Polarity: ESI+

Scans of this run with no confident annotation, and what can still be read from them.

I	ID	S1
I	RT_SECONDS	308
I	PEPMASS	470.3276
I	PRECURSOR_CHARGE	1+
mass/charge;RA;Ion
60.081;0.092;C3H10N+
67.055;0.112;C5H7+
79.055;0.098;C6H7+
81.070;0.154;C6H9+
85.029;1.000;C4H5O2+
91.054;0.114;C7H7+
93.070;0.103;C7H9+
95.086;0.152;C7H11+
126.055;0.147;C6H8NO2+
131.086;0.093;C10H11+
190.072;0.245;
191.075;0.106;
398.314;0.133;
470.327;0.287;C29H44NO4+ (precursor)
ID: A weak lead: CAR 22:7, C29H43NO4, [M+H]+.

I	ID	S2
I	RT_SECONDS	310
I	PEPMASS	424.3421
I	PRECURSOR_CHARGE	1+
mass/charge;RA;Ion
60.081;0.182;C3H10N+
69.070;0.115;C5H9+
72.045;0.164;C3H6NO+
85.029;1.000;C4H5O2+
90.977;0.377;
95.086;0.102;C7H11+
146.082;0.379;C6H12NO3+
148.061;0.289;C5H10NO4+
220.935;0.268;
265.159;0.119;
288.922;0.163;
355.263;0.442;
373.275;0.198;
424.342;0.411;C25H46NO4+ (precursor)
ID: Tentative composition C25H46NO4+.

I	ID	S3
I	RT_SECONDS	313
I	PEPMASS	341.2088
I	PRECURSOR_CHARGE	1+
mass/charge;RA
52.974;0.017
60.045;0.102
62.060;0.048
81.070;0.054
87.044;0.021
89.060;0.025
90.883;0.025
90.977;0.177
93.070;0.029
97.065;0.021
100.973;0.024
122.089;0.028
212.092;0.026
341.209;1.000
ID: Tentative composition C17H34KO4+. Another ion of the same compound would help confirm this.

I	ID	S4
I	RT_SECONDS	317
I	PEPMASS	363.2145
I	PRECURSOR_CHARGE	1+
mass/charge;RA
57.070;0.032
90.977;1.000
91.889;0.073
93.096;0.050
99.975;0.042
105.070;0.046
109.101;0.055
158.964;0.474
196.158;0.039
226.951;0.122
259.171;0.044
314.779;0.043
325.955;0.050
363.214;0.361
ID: Composition C19H32NaO5+; not identified further. Another ion of the same compound would help confirm this. Much of the strong signal is not assigned to this ion.

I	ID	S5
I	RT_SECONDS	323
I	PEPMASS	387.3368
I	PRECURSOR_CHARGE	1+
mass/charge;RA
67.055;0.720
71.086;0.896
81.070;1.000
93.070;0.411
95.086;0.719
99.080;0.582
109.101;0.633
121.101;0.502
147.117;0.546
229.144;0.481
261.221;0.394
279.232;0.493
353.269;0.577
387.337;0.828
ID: Ranked ion formulas (unconfirmed): C25H43N2O+ (84% of fragment height). If right, neutral C25H42N2O, [M+H]+. Under C25H43N2O+: assigned ions: 261.221 C18H29O+, 147.117 C11H15+, 121.101 C9H13+, 109.101 C8H13+, 99.080 C6H11O+, 95.086 C7H11+, 93.070 C7H9+, 81.070 C6H9+, 71.086 C5H11+, 67.055 C5H7+. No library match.

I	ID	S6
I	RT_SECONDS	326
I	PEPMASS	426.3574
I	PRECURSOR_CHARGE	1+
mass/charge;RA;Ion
60.081;0.100;C3H10N+
69.070;0.058;C5H9+
81.070;0.078;C6H9+
83.086;0.068;C6H11+
85.029;1.000;C4H5O2+
95.086;0.081;C7H11+
109.101;0.056;C8H13+
159.117;0.053;C12H15+
165.091;0.307;C10H13O2+
341.205;0.055;
355.263;0.241;
356.267;0.091;
373.275;0.052;
426.357;0.314;C25H48NO4+ (precursor)
ID: Tentative composition C25H48NO4+.

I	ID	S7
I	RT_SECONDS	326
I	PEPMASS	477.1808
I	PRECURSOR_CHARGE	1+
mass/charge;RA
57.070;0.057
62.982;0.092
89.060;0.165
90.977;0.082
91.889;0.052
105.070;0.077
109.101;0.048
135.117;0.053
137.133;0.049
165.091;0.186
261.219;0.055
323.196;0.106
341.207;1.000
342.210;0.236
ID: Small ions: 165.091 C10H13O2+, 135.117 C10H15+, 105.070 C8H9+, 89.060 C4H9O2+, 57.070 C4H9+. Formula: undetermined. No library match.

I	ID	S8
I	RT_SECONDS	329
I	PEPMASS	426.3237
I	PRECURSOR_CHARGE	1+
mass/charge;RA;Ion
60.081;0.123;
69.070;0.115;C5H9+
81.070;0.204;C6H9+
85.029;1.000;C4H5O2+
95.086;0.218;C7H11+
109.102;0.166;C8H13+
111.081;0.267;C7H11O+
133.102;0.123;C10H13+
165.091;0.468;C10H13O2+
166.054;0.126;
166.095;0.113;
355.263;0.402;C24H35O2+ loss of H9NO3
356.267;0.173;
373.274;0.110;C24H37O3+ loss of 2 H2O + NH3
ID: [M+NH4]+ of C24H40O5; probably cholic acid, CC(CCC(=O)O)C1CCC2C3C(O)CC4CC(O)CCC4(C)C3CC(O)C12C or a near isomer. Likely class: Steroids and steroid derivatives.
Chance of each structure for C24H40O5 [M+NH4]+: 12% cholic acid, CC(CCC(=O)O)C1CCC2C3C(O)CC4CC(O)CCC4(C)C3CC(O)C12C; 7% avicholic acid, CC(CCC(=O)O)C1C(O)CC2C3C(O)CC4CC(O)CCC4(C)C3CCC21C; 7% 3alpha,11beta,12beta-Trihydroxy-5beta-cholan-24-oic Acid, CC(CCC(=O)O)C1CCC2C3CCC4CC(O)CCC4(C)C3C(O)C(O)C12C; 5% 6a,12a-Dihydroxylithocholic acid, CC(CCC(=O)O)C1CCC2C3CC(O)C4CC(O)CCC4(C)C3CC(O)C12C; 5% 3alpha,12alpha,15alpha-Trihydroxy-5beta-cholan-24-oic Acid, CC(CCC(=O)O)C1CC(O)C2C3CCC4CC(O)CCC4(C)C3CC(O)C12C; 64% not listed

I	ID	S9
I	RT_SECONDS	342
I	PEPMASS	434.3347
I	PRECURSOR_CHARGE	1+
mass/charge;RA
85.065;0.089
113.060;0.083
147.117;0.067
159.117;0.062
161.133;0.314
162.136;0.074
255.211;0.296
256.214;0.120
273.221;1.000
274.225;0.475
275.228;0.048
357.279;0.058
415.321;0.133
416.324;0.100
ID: [M+H]+ of C27H44O4; a weak lead is CC1CCC2(OC1)OC1CC3C4CCC5CC(O)(O)CCC5(C)C4CCC3(C)C1C2C or something close to it. What was isolated is the M+1 isotope of that ion.

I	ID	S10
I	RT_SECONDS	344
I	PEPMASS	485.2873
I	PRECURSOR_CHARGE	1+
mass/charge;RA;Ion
57.070;0.185;C4H9+
67.055;0.125;C5H7+
71.086;0.158;C5H11+
81.070;0.173;C6H9+
83.086;0.105;C6H11+
89.060;0.103;C4H9O2+
95.086;0.144;C7H11+
98.984;0.156;H4O4P+
155.011;0.206;C3H8O5P+
162.091;0.110;
208.097;0.126;
313.274;1.000;C19H37O3+
314.278;0.274;
485.287;0.100;C22H46O9P+ (precursor)
ID: Likely the lipid LPG 16:0 (C22H45O9P, [M+H]+).

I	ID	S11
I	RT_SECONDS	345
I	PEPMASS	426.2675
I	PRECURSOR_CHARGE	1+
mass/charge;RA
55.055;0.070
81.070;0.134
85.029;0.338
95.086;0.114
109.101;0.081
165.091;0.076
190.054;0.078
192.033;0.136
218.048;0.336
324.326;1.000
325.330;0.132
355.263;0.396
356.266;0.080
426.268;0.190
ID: Small ions: 165.091 C10H13O2+, 109.101 C8H13+, 95.086 C7H11+, 85.029 C4H5O2+, 81.070 C6H9+, 55.055 C4H7+. Formula: undetermined. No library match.

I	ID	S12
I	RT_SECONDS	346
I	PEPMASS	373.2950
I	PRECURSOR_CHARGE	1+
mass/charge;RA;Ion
57.070;0.341;C4H9+
67.055;0.391;C5H7+
69.070;0.458;C5H9+
71.086;0.312;C5H11+
81.070;0.720;C6H9+
83.086;0.534;C6H11+
95.086;1.000;C7H11+
97.101;0.500;C7H13+
107.086;0.230;C8H11+
109.101;0.543;C8H13+
123.117;0.351;C9H15+
245.226;0.436;C18H29+
263.237;0.265;C18H31O+
355.284;0.562;C21H39O4+ loss of H2O
ID: Likely the lipid MG 18:1;O (C21H40O5, [M+H]+).

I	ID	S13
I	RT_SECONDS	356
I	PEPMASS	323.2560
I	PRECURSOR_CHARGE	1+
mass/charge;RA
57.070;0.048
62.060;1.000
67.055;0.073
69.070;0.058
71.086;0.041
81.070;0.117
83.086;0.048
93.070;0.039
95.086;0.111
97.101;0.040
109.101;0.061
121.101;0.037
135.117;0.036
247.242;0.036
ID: Composition C18H36NaO3+; not identified further. Another ion of the same compound would help confirm this. Much of the strong signal is not assigned to this ion.

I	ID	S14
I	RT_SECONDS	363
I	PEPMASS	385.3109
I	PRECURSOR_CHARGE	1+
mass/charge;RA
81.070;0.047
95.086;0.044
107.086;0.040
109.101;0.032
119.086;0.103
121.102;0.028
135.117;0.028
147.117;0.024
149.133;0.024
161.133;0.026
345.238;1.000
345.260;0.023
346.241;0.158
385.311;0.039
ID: Composition C26H41O2+; not identified further. Much of the strong signal is not assigned to this ion.

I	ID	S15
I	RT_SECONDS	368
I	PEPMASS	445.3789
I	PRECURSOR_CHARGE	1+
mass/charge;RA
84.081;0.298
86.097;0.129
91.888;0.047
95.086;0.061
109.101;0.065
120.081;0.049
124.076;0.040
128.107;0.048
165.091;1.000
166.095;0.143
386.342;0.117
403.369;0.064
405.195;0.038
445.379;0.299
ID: Ranked ion formulas (unconfirmed): C28H49N2O2+ (73% of fragment height). If right, neutral C28H48N2O2, [M+H]+. Under C28H49N2O2+: main product ions: 403.369 C26H47N2O+, 386.342 C26H44NO+, 165.091 C10H13O2+, 128.107 C7H14NO+, 120.081 C8H10N+, 109.101 C8H13+, 95.086 C7H11+, 86.097 C5H12N+, 84.081 C5H10N+. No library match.

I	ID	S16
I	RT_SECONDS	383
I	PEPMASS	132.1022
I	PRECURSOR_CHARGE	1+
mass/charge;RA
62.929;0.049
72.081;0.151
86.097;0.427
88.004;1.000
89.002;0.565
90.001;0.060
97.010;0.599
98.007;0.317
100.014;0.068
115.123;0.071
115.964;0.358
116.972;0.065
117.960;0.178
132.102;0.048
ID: Composition C6H14NO2+; not identified further. Much of the strong signal is not assigned to this ion.

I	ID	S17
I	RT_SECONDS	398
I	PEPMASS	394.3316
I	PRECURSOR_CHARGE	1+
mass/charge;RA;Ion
67.055;0.041;C5H7+
69.070;0.029;
81.070;0.063;C6H9+
86.097;1.000;C5H12N+
87.100;0.054;
89.060;0.170;
95.086;0.050;C7H11+
97.065;0.050;C6H9O+
109.101;0.046;C8H13+
121.102;0.035;
132.102;0.757;C6H14NO2+
133.086;0.065;
133.106;0.053;
195.123;0.205;
ID: A weak lead: FA 18:2 amide of leucine, C24H43NO3, [M+H]+.

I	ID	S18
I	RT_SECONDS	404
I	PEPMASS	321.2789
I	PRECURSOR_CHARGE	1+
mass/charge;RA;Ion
67.055;0.404;C5H7+
69.070;0.276;C5H9+
79.055;0.153;C6H7+
81.070;0.537;C6H9+
83.086;0.216;C6H11+
87.044;0.211;C4H7O2+
93.070;0.191;C7H9+
95.086;0.510;C7H11+
97.101;0.199;C7H13+
109.101;0.269;C8H13+
113.060;0.253;C6H9O2+
121.101;0.238;C9H13+
184.889;1.000;
321.279;0.203;C21H37O2+ (precursor)
ID: Composition C21H37O2+; not identified further.

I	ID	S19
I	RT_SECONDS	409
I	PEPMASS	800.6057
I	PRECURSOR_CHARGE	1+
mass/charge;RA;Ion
121.101;0.048;C9H13+
161.133;0.045;C12H17+
213.164;0.049;C16H21+
247.169;0.048;C16H23O2+
337.253;0.044;C24H33O+
355.263;1.000;C24H35O2+
356.267;0.200;
357.279;0.316;C24H37O2+
358.283;0.075;
373.274;0.077;C24H37O3+
380.833;0.043;
481.727;0.043;
548.974;0.043;
714.142;0.044;
ID: [M+NH4]+ of C48H78O8; a weak lead is CC(CCC(=O)OC1CCC2(C)C(C1)CC(O)C1C2CC(O)C2(C)C(C(C)CCC(=O)O)CCC12)C1CCC2C3C(O)CC4CC(O)CCC4(C)C3CCC12C or something close to it.
Chance of each structure for C48H78O8 [M+NH4]+: 30% CC(CCC(=O)O)C1CCC2C3C(O)CC4CC(OC(=O)CCC(C)C5CCC6C7C(O)CC8CC(O)CCC8(C)C7CC(O)C56C)CCC4(C)C3CCC12C; 27% CC(CCC(=O)OC1CCC2(C)C(C1)CC(O)C1C2CC(O)C2(C)C(C(C)CCC(=O)O)CCC12)C1CCC2C3C(O)CC4CC(O)CCC4(C)C3CCC12C; 14% CC(CCC(=O)OC1CCC2(C)C(C1)CC(O)C1C2CC(O)C2(C)C(C(C)CCC(=O)O)CCC12)C1CCC2C3CCC4CC(O)CCC4(C)C3CC(O)C12C; 29% not listed

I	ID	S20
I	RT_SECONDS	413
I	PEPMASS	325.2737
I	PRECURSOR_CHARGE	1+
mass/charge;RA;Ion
69.070;0.091;C5H9+
71.086;0.286;C5H11+
81.070;0.215;C6H9+
90.977;1.000;
95.086;0.268;C7H11+
99.080;0.287;C6H11O+
107.086;0.087;C8H11+
109.102;0.085;C8H13+
147.117;0.142;C11H15+
158.964;0.143;
184.889;0.252;
279.232;0.207;C18H31O2+ loss of C2H6O
280.236;0.084;
325.272;0.273;C20H37O3+ (precursor)
ID: Tentative composition C20H37O3+.

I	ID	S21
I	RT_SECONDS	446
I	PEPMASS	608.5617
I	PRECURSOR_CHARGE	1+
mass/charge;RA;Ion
57.070;0.130;C4H9+
69.070;0.142;C5H9+
81.070;0.219;C6H9+
83.086;0.190;C6H11+
95.086;0.206;C7H11+
97.101;0.181;C7H13+
121.101;0.208;C9H13+
135.117;0.258;C10H15+
149.133;0.221;C11H17+
163.148;0.134;C12H19+
247.242;0.639;C18H31+
265.253;0.715;C18H33O+
311.295;1.000;C20H39O2+
312.298;0.268;
ID: Likely formula C38H70O4 ([M+NH4]+, ion C38H74NO4+).
Chance of each structure for C38H70O4 [M+NH4]+: 21% Polyoxyethylene dioleate, CCCCCCCCC=CCCCCCCCC(=O)OCCOC(=O)CCCCCCCC=CCCCCCCCC; 17% 1-[(Z)-octadec-9-enoyl]oxyethyl (Z)-octadec-9-enoate, CCCCCCCCC=CCCCCCCCC(=O)OC(C)OC(=O)CCCCCCCC=CCCCCCCCC; 62% not listed

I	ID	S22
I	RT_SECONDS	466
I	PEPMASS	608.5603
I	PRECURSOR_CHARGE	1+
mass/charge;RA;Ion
57.070;0.262;C4H9+
69.070;0.407;C5H9+
81.070;0.344;C6H9+
83.086;0.355;C6H11+
95.086;0.411;C7H11+
97.101;0.384;C7H13+
109.101;0.274;C8H13+
121.102;0.327;C9H13+
135.117;0.334;C10H15+
149.133;0.357;C11H17+
247.242;0.571;C18H31+
265.253;0.815;C18H33O+
311.295;1.000;C20H39O2+
312.298;0.245;
ID: Likely formula C38H70O4 ([M+NH4]+, ion C38H74NO4+).
Chance of each structure for C38H70O4 [M+NH4]+: 21% Polyoxyethylene dioleate, CCCCCCCCC=CCCCCCCCC(=O)OCCOC(=O)CCCCCCCC=CCCCCCCCC; 17% 1-[(Z)-octadec-9-enoyl]oxyethyl (Z)-octadec-9-enoate, CCCCCCCCC=CCCCCCCCC(=O)OC(C)OC(=O)CCCCCCCC=CCCCCCCCC; 62% not listed

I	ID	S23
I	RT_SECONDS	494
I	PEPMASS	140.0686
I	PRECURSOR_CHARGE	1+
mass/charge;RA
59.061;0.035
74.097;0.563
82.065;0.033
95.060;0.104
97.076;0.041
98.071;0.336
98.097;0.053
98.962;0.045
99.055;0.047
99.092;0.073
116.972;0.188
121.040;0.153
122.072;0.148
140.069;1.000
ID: Small ions: 99.055 C4H7N2O+, 98.071 C4H8N3+, 95.060 C5H7N2+, 59.061 C2H7N2+. Formula: undetermined. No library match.

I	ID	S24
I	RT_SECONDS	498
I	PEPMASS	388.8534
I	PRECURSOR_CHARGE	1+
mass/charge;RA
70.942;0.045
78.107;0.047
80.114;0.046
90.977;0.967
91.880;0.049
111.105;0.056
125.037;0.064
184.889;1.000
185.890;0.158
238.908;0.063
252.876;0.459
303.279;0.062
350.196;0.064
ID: Likely inorganic or metal-containing ion.

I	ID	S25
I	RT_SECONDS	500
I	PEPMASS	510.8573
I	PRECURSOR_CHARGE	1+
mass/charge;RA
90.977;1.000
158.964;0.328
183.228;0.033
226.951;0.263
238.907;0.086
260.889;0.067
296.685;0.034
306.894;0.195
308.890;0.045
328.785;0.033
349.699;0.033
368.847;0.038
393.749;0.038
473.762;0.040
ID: Likely inorganic or metal-containing ion.

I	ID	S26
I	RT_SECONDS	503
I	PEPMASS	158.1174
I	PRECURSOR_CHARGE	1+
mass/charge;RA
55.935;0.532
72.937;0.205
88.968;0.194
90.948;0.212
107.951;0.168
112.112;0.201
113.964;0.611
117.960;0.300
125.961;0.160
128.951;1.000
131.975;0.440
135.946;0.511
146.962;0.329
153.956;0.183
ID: Tentative composition C8H16NO2+. The call may need more than this one scan. Much of the strong signal is not assigned to this ion.
